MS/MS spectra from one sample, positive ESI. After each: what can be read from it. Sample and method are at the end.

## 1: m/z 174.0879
52.010, 0.103
60.056, 0.111
63.961, 0.098
70.065, 0.250 C4H8N+
71.049, 0.388 C4H7O+
84.960, 0.277
113.071, 0.176 C5H9N2O+ (loss of CH3NO2)
115.964, 0.181
117.980, 0.224
122.012, 0.104
130.098, 1.000 C5H12N3O+ (loss of CO2)
134.081, 0.114 C5H12NO3+ (loss of CN2)
158.082, 0.122
159.076, 0.139
Call: Tentative composition C6H12N3O3+. It comes off at 56 s.
Chance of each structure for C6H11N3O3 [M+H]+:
  0.33 2-oxoarginine, N=C(N)NCCCC(=O)C(=O)O
  0.67 not listed

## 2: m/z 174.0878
53.047, 0.105
70.065, 0.309 C4H8N+
71.049, 0.380 C4H7O+
84.960, 0.138
106.111, 0.114
113.071, 0.190 C5H9N2O+ (loss of CH3NO2)
116.071, 0.209 C5H10NO2+ (loss of CH2N2O)
116.972, 0.249
117.980, 0.179
130.098, 1.000 C5H12N3O+ (loss of CO2)
134.081, 0.149 C5H12NO3+ (loss of CN2)
159.077, 0.431
Call: Tentative composition C6H12N3O3+. It comes off at 89 s.
Chance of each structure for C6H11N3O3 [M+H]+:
  0.33 2-oxoarginine, N=C(N)NCCCC(=O)C(=O)O
  0.67 not listed

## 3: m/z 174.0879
70.065, 0.287 C4H8N+
71.049, 0.376 C4H7O+
84.960, 0.239
113.071, 0.306 C5H9N2O+ (loss of CH3NO2)
116.071, 0.125 C5H10NO2+ (loss of CH2N2O)
117.980, 0.169
129.956, 0.115
130.098, 1.000 C5H12N3O+ (loss of CO2)
134.082, 0.160 C5H12NO3+ (loss of CN2)
140.136, 0.110
159.077, 0.439
159.151, 0.109
Call: Tentative composition C6H12N3O3+. It comes off at 122 s.
Chance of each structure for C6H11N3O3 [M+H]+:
  0.33 2-oxoarginine, N=C(N)NCCCC(=O)C(=O)O
  0.67 not listed

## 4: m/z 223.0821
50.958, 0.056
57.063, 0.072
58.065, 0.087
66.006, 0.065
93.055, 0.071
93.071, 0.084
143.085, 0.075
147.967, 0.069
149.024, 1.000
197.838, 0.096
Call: Small ions: 93.055 C3H9O3+, 58.065 C3H8N+. No confident formula. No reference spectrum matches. It comes off at 124 s.

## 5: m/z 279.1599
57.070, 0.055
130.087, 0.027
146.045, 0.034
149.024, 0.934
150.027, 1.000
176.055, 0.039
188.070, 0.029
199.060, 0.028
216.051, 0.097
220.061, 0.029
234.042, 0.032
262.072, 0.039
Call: The ion is C16H23O4+. Some main peaks are unassigned, so the spectrum may be mixed. It comes off at 132 s.

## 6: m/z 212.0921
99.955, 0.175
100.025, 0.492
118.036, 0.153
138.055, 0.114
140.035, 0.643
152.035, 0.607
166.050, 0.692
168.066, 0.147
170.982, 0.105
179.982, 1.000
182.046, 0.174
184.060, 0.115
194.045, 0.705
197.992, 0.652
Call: The ion is C10H14NO4+. This scan alone may not settle the call. It comes off at 141 s.

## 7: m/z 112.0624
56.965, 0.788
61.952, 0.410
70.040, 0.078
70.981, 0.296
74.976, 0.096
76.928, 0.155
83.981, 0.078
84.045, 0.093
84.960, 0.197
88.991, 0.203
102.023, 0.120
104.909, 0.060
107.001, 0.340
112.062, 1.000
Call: The ion is C3H6N5+. This scan alone may not settle the call. Some main peaks are unassigned, so the spectrum may be mixed. It comes off at 152 s.

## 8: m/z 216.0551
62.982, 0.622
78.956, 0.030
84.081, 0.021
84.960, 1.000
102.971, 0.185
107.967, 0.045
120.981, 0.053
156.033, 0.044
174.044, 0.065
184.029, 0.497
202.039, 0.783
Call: Likely calcium adduct ion: CaC7H14NO4+. It comes off at 166 s.

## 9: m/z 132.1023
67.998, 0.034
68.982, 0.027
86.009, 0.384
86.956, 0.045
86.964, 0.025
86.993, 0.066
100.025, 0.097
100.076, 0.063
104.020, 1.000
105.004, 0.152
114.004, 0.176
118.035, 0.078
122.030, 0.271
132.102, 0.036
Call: The ion is C6H14NO2+. Some main peaks are unassigned, so the spectrum may be mixed. It comes off at 167 s.

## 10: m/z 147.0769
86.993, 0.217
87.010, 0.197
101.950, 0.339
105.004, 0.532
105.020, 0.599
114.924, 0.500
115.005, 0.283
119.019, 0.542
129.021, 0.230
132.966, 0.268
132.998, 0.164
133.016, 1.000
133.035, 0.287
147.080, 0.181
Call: No confident formula. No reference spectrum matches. It comes off at 174 s.

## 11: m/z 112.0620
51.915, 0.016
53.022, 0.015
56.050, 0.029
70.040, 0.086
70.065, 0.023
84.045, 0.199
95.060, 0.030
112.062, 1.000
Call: The ion is C3H6N5+. It comes off at 176 s.

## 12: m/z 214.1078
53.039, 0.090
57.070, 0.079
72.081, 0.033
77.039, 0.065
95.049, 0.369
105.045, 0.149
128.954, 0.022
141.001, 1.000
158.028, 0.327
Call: Tentative composition C10H16NO4+. This spectrum alone may not be enough to confirm it. Some main peaks are unassigned, so the spectrum may be mixed. It comes off at 181 s.

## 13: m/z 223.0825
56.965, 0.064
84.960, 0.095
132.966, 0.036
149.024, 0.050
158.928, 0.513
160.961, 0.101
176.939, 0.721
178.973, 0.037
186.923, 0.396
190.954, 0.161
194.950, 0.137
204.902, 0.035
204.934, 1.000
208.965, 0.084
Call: Likely inorganic or metal-containing ion. It comes off at 188 s.

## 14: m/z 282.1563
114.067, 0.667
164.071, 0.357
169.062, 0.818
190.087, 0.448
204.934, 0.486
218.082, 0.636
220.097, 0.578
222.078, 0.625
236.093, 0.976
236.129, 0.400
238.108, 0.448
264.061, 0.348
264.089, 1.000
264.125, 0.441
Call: Small ions: 169.062 C7H9N2O3+, 114.067 C4H8N3O+. No confident formula. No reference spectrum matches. It comes off at 196 s.

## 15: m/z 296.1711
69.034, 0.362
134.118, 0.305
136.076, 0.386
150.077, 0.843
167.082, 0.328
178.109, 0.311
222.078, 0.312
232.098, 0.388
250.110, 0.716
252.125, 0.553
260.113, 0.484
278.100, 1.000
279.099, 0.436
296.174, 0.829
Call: Tentative composition C12H26NO7+. This spectrum alone may not be enough to confirm it. It comes off at 196 s.

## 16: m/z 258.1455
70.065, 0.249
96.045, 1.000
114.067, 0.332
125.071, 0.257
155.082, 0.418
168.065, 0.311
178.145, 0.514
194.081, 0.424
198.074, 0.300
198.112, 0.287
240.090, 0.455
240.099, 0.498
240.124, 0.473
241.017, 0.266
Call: Small ions: 155.082 C7H11N2O2+, 125.071 C6H9N2O+, 114.067 C4H8N3O+, 96.045 C5H6NO+, 70.065 C4H8N+. No confident formula. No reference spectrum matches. It comes off at 197 s.

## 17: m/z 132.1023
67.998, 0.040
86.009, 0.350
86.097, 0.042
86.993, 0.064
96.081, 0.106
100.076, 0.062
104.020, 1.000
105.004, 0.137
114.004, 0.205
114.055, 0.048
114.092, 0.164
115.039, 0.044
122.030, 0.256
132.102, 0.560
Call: Ion C6H14NO2+, likely [M+H]+ of C6H13NO2; structure open. Some main peaks are unassigned, so the spectrum may be mixed. It comes off at 197 s.

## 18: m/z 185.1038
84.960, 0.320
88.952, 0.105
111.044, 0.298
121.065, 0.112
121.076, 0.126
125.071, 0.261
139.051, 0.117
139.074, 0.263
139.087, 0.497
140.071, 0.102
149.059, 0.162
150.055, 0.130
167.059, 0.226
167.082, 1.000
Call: Tentative composition C7H13N4O2+. This spectrum alone may not be enough to confirm it. It comes off at 197 s.

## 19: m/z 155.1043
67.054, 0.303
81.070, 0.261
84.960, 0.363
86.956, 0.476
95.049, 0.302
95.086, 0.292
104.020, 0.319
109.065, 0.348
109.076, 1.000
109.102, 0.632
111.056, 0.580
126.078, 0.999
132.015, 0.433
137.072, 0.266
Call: Small ions: 111.056 C5H7N2O+, 109.076 C6H9N2+, 109.065 C7H9O+, 95.049 C6H7O+, 81.070 C6H9+. No confident formula. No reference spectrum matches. It comes off at 198 s.

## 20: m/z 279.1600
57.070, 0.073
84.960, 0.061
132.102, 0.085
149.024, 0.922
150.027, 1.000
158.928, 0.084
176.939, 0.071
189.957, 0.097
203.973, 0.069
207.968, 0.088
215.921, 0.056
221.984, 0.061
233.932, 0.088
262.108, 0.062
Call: The ion is C16H23O4+. Some main peaks are unassigned, so the spectrum may be mixed. It comes off at 198 s.

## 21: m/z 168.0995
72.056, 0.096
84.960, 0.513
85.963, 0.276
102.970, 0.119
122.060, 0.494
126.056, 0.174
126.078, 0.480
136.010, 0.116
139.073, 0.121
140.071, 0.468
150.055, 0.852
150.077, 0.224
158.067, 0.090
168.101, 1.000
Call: The ion is C5H10N7+. This scan alone may not settle the call. It comes off at 199 s.

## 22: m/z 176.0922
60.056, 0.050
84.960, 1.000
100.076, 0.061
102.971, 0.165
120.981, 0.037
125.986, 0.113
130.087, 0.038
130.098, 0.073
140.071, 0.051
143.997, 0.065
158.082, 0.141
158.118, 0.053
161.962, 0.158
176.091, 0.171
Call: The ion is C7H14NO4+. This scan alone may not settle the call. It comes off at 199 s.

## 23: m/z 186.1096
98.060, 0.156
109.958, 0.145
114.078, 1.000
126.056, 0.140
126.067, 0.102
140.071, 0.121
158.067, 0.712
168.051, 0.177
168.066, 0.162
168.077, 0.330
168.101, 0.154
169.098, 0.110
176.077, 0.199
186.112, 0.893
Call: No confident formula. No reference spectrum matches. It comes off at 200 s.

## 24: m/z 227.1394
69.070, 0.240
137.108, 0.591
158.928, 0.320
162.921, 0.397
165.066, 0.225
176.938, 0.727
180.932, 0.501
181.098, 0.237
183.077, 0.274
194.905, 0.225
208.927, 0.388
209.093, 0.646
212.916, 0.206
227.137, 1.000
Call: Losses from the precursor: C2H6O to 181.098. Small ions: 137.108 C8H13N2+, 69.070 C5H9+. No confident formula. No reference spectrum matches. It comes off at 202 s.

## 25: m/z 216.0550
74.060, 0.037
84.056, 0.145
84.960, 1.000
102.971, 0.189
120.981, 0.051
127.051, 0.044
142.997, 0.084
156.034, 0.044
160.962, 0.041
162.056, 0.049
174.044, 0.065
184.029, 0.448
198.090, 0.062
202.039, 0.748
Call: Likely calcium adduct ion: CaC7H14NO4+. It comes off at 203 s.

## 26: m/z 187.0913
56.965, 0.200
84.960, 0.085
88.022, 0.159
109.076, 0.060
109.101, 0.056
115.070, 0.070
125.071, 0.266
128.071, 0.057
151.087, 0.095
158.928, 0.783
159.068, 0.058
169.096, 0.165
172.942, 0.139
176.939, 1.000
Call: Small ions: 125.071 C6H9N2O+, 109.101 C8H13+, 109.076 C6H9N2+. No confident formula. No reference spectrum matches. It comes off at 204 s.

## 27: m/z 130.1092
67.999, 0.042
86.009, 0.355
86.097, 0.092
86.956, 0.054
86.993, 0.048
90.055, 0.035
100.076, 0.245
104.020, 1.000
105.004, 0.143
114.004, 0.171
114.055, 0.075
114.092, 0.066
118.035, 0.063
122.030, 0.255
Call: Tentative composition C4H12N5+. This spectrum alone may not be enough to confirm it. Some main peaks are unassigned, so the spectrum may be mixed. It comes off at 207 s.

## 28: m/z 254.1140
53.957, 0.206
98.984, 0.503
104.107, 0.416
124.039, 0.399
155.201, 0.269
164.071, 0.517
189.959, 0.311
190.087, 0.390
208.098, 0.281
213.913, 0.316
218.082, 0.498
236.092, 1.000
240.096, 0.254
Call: Small ions: 124.039 C6H6NO2+, 104.107 C5H14NO+. No confident formula. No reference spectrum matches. It comes off at 207 s.

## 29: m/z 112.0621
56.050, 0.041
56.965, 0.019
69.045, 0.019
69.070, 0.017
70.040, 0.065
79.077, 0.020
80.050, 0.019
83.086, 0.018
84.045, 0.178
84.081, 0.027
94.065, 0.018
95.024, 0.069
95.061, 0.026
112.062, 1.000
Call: The ion is C3H6N5+. It comes off at 208 s.

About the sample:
Instrument: Q Exactive
Preparation in this study: Wastewater effluent samples, LC-HRMS/MS on Q Exactive, positive ionisation mode.
Run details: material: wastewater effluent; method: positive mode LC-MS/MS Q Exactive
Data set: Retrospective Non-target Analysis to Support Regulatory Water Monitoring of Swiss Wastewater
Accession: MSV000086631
